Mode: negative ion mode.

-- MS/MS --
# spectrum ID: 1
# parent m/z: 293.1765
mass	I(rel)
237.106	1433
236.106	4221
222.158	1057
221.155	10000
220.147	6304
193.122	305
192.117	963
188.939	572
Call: Tentatively CC(C)(C)C1=CC(O)(CCC(=O)O)C=C(C(C)(C)C)C1=O or a related isomer (C17H26O4, [M-H]-). Estimated probability 0.51. Retention 342 s.
Structure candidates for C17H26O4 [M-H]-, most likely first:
  CC(C)(C)C1=CC(O)(CCC(=O)O)C=C(C(C)(C)C)C1=O 44%
  2-(3,5-ditert-butyl-4-hydroxyphenoxy)propanoic acid, CC(Oc1cc(C(C)(C)C)c(O)c(C(C)(C)C)c1)C(=O)O 10%
  not listed 46%

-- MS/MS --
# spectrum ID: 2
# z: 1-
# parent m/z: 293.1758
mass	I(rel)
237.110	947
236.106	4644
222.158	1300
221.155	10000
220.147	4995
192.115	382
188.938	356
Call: Tentatively CC(C)(C)C1=CC(O)(CCC(=O)O)C=C(C(C)(C)C)C1=O or a related isomer (C17H26O4, [M-H]-). Estimated probability 0.51. Retention 344 s.
Structure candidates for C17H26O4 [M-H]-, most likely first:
  CC(C)(C)C1=CC(O)(CCC(=O)O)C=C(C(C)(C)C)C1=O 44%
  2-(3,5-ditert-butyl-4-hydroxyphenoxy)propanoic acid, CC(Oc1cc(C(C)(C)C)c(O)c(C(C)(C)C)c1)C(=O)O 10%
  not listed 46%

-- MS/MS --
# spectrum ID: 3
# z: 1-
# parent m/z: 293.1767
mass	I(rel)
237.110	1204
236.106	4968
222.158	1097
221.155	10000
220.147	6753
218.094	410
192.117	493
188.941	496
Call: Tentatively CC(C)(C)C1=CC(O)(CCC(=O)O)C=C(C(C)(C)C)C1=O or a related isomer (C17H26O4, [M-H]-). Estimated probability 0.51. Retention 348 s.
Structure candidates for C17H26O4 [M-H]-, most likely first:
  CC(C)(C)C1=CC(O)(CCC(=O)O)C=C(C(C)(C)C)C1=O 44%
  2-(3,5-ditert-butyl-4-hydroxyphenoxy)propanoic acid, CC(Oc1cc(C(C)(C)C)c(O)c(C(C)(C)C)c1)C(=O)O 10%
  not listed 46%

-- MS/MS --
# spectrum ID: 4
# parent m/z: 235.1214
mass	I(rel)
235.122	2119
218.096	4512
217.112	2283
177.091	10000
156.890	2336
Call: Best ion formula, uncertain: C11H15N4O2-. This scan alone may not settle the call. Estimated probability 0.76. Retention 380 s.

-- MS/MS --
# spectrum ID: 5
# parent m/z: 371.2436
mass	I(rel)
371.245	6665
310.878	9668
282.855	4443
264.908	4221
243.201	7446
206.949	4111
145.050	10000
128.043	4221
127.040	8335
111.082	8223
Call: Assigned ions: 145.050 C6H9O4-, 127.040 C6H7O3-, 111.082 C7H11O-. Best ion formula, uncertain: C20H35O6-. Some main peaks are unassigned, so the spectrum may be mixed. Retention 382 s.

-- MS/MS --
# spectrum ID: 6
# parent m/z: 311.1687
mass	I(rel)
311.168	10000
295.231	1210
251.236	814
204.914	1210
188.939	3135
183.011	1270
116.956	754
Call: The ion is C17H27O3S-. This scan alone may not settle the call. Retention 419 s.

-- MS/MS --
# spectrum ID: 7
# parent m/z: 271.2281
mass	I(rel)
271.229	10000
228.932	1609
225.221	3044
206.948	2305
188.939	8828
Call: Best ion formula, uncertain: C16H31O3-. Retention 423 s.

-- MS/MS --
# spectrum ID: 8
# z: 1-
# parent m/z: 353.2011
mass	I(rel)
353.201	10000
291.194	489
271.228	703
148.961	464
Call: Best ion formula, uncertain: C16H33O6S-. Retention 432 s.

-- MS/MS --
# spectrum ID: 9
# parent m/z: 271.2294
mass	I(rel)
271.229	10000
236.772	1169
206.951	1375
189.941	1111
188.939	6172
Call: Best ion formula, uncertain: C16H31O3-. This scan alone may not settle the call. Retention 432 s.

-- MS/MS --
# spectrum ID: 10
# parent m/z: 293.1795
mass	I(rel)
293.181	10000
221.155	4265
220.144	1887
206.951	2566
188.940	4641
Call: The ion is C14H29O4S-. This scan alone may not settle the call. Retention 438 s.

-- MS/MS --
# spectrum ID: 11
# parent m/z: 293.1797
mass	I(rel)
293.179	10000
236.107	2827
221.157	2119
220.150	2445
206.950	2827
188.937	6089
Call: The ion is C14H29O4S-. This scan alone may not settle the call. Retention 439 s.

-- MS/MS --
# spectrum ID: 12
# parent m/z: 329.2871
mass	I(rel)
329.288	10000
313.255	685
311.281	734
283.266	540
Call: Best ion formula, uncertain: C20H39O3-. The selected precursor is its M+2 isotope peak. Retention 482 s.

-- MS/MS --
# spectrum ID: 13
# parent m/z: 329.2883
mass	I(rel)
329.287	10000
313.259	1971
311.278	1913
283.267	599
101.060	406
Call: Best ion formula, uncertain: C20H39O3-. The selected precursor is its M+2 isotope peak. Retention 487 s.

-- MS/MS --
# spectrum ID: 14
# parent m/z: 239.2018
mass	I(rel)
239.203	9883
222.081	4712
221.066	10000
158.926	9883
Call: The ion is C15H27O2-. Some main peaks are unassigned, so the spectrum may be mixed. Retention 499 s.

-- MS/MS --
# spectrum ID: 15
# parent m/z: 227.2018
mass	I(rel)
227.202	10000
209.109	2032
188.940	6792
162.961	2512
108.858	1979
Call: The ion is C14H27O2-. Some main peaks are unassigned, so the spectrum may be mixed. Retention 501 s.

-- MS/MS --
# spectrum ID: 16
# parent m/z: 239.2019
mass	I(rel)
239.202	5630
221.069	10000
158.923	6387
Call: Best ion formula, uncertain: C15H27O2-. This scan alone may not settle the call. Some main peaks are unassigned, so the spectrum may be mixed. Retention 503 s.

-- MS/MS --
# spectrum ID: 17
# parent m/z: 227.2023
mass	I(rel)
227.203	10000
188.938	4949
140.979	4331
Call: Best ion formula, uncertain: C14H27O2-. This scan alone may not settle the call. Retention 503 s.

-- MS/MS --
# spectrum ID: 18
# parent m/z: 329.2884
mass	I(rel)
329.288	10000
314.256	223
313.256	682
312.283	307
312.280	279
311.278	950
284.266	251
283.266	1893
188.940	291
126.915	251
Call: Best ion formula, uncertain: C20H41OS-. This scan alone may not settle the call. Retention 505 s.

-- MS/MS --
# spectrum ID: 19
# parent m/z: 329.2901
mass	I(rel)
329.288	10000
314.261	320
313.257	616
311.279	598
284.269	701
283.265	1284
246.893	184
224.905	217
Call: Best ion formula, uncertain: C20H41OS-. This scan alone may not settle the call. Retention 507 s.

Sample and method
Instrument: Bruker timsTOF
Study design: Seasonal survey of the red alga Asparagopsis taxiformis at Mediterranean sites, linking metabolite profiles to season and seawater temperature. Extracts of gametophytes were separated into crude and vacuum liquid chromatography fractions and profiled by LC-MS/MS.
This injection: run type: blank
Study: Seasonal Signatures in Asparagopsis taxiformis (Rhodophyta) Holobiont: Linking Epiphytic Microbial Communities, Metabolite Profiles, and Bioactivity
